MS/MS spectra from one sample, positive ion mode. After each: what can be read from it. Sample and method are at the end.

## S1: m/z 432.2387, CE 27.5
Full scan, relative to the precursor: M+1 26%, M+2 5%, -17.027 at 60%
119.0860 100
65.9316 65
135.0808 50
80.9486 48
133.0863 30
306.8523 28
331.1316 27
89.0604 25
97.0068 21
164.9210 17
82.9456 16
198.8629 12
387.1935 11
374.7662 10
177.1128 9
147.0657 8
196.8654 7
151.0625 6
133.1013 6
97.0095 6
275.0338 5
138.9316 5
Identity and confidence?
Best ion formula, uncertain: C24H34NO6+. Much of the strong signal is not assigned to this ion. RT 1.1 min.

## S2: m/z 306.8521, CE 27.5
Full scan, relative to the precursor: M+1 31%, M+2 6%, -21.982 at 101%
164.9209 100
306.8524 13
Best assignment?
Likely inorganic or metal-containing ion. RT 3.0 min.

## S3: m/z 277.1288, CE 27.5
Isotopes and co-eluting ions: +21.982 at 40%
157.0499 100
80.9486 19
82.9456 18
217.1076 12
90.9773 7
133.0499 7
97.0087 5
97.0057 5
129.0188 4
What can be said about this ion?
Likely Triethyl citrate, CCOC(=O)CC(O)(CC(=O)OCC)C(=O)OCC (C12H20O7, [M+H]+). Class: Carboxylic acids and derivatives. RT 4.1 min.
Fragment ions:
- 129.0188 C5H5O4+
- 133.0499 C5H9O4+
- 157.0499 C7H9O4+
- 217.1076 C10H17O5+
Chance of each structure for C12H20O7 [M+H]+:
- Triethyl citrate, CCOC(=O)CC(O)(CC(=O)OCC)C(=O)OCC: 0.87
- something else: 0.13

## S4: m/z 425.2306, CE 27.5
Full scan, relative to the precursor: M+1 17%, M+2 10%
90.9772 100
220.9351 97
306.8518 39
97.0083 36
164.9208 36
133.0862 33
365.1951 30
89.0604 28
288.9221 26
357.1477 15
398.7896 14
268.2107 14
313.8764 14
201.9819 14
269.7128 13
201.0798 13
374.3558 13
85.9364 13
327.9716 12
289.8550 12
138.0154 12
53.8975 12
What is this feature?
Composition C21H38KO6+; not identified further. This ion alone may not settle the call. Much of the strong signal is not assigned to this ion. RT 4.5 min.

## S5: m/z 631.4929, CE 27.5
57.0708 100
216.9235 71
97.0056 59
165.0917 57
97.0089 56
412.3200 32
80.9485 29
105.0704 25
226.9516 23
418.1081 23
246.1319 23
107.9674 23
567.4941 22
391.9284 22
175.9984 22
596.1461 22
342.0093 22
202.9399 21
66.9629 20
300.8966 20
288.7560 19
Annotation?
Low-mass fragments fit 165.0917 C10H13O2+, 105.0704 C8H9+. No formula scored well. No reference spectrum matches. RT 10.6 min.

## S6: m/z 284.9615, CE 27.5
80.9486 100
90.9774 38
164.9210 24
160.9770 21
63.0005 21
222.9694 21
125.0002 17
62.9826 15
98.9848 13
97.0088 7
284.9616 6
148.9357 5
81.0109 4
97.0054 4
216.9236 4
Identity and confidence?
Tris(2-chloroethyl) phosphate, O=P(OCCCl)(OCCCl)OCCCl; C6H12Cl3O4P, [M+H]+. No standard was run. Much of the strong signal is not assigned to this ion. The spectrum may be mixed. RT 11.6 min.

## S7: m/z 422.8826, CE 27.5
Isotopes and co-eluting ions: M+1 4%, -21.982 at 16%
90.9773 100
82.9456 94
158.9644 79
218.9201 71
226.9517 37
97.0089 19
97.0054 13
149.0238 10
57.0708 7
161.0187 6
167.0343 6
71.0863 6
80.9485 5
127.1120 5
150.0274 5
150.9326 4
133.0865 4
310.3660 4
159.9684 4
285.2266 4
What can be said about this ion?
Likely inorganic or metal-containing ion. RT 18.4 min.

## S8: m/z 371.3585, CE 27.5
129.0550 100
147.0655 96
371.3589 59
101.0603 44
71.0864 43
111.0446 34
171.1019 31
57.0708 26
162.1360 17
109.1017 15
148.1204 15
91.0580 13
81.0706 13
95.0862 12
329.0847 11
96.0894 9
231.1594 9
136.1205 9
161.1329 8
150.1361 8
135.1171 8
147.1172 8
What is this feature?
Low-mass fragments fit 171.1019 C9H15O3+, 161.1329 C12H17+, 147.1172 C11H15+, 147.0655 C6H11O4+, 135.1171 C10H15+, 129.0550 C6H9O3+, 111.0446 C6H7O2+, 109.1017 C8H13+, 101.0603 C5H9O2+, 95.0862 C7H11+. No formula scored well. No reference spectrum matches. The spectrum may be mixed. RT 22.9 min.

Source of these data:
Sample origin: Homo sapiens
Mass spectrometer: Thermo Q Exactive Orbitrap
Time: day 0
Material: Adipocyte spheroids
Extract: hexane phase
Method: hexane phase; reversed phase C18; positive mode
Strain: TERT-hWA
Treatment: adipogenic differentiation cocktail
Dataset: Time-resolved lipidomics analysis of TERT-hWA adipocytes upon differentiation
